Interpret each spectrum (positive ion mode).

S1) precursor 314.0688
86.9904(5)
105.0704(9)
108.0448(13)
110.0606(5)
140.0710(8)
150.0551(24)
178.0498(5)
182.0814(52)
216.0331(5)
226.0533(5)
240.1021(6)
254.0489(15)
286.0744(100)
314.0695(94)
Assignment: Precursor loses CO to 286.0744, C2H4O2 to 254.0489. Formula candidates: C13H16NO6S+ 0.89. Top candidate: [M+H]+ of C13H15NO6S. If C13H16NO6S+: fragments: 286.0744 C12H16NO5S+, 254.0489 C11H12NO4S+, 226.0533 C10H12NO3S+, 216.0331 C8H10NO4S+, 182.0814 C9H12NO3+, 178.0498 C9H8NO3+, 150.0551 C8H8NO2+, 140.0710 C7H10NO2+, 110.0606 C6H8NO+, 108.0448 C6H6NO+, 105.0704 C8H9+, 86.9904 C3H3OS+. It comes off at 946 s.

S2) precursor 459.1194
88.0221(15) C3H6NS+
99.0558(27) C4H7N2O+
114.0379(7) C5H8NS+
117.0375(6) C5H9OS+
124.0767(7) C7H10NO+
132.0480(14) C5H10NOS+
142.0863(26) C7H12NO2+
159.0588(38) C6H11N2OS+
175.0536(9) C6H11N2O2S+
184.0969(17) C9H14NO3+
215.0858(7) C9H15N2O2S+
261.1266(29)
317.1529(100) C14H25N2O4S+
361.1425(55) C15H25N2O6S+
Assignment: C15H28N2O10PS+; most likely C15H27N2O10PS as [M+H]+. No structure assigned. Class: Carboxylic acids and derivatives. It comes off at 948 s.
Ranked candidates for C15H27N2O10PS [M+H]+: CC(C(=O)O)C(=O)SCCNC(=O)CCNC(=O)C(O)C(C)(C)COP(=O)(O)O 13%; not listed 87%

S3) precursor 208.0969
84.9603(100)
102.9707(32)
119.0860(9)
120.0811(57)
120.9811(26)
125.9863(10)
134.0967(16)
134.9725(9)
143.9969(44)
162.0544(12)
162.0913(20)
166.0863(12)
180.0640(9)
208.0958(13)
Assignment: [M+H]+ of C11H13NO3, probably N-acetylphenylalanine, CC(=O)NC(Cc1ccccc1)C(=O)O. Much of the strong signal is not assigned to this ion. It comes off at 950 s.

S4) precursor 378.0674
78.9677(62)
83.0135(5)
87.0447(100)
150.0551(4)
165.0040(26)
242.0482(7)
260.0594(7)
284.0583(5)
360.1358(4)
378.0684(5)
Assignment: By mass alone: 87.0447 C4H7O2+. Formula candidates: C14H20NO7S2+ 0.10. It comes off at 942 s.

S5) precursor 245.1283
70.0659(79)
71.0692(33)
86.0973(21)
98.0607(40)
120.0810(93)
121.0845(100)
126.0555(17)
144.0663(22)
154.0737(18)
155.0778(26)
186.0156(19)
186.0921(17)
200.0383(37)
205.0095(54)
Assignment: Composition C14H17N2O2+; not identified further. Much of the strong signal is not assigned to this ion. It comes off at 944 s.

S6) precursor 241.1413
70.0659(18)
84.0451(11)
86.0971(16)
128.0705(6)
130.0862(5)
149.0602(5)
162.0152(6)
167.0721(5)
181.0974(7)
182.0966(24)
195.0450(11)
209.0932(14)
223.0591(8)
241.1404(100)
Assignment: By mass alone: 86.0971 C5H12N+. It comes off at 947 s.

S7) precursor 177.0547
95.0496(17) C6H7O+
105.0703(30) C8H9+
107.0495(80) C7H7O+
119.0494(16) C8H7O+
123.0442(15) C7H7O2+
128.9511(32)
132.9588(23)
133.0650(39) C9H9O+
137.0600(34)
146.9616(36)
151.0389(21) C8H7O3+
155.9748(44)
161.0233(50) C9H5O3+
161.0598(100)
Assignment: Composition C10H9O3+; not identified further. It comes off at 939 s.
Ranked candidates for C10H10O4 [M+H-H2O]+: Piperonyl acetate, CC(=O)OCc1ccc2c(c1)OCO2 12%; not listed 88%

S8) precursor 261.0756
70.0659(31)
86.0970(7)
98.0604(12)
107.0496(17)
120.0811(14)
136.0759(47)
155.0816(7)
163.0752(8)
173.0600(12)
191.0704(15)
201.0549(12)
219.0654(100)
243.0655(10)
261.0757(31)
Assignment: Precursor loses H2O to 243.0655, C2H2O to 219.0654, C2H4O2 to 201.0549. By mass alone: 155.0816 C7H11N2O2+, 107.0496 C7H7O+, 98.0604 C5H8NO+, 86.0970 C5H12N+, 70.0659 C4H8N+. Formula candidates: C8H14N4O4P+ 0.14. It comes off at 951 s.

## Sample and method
Organism listed for the study: Streptomyces
Acquired on: Q Exactive
Run details: genotype: wild type; extract: methanol
Dataset: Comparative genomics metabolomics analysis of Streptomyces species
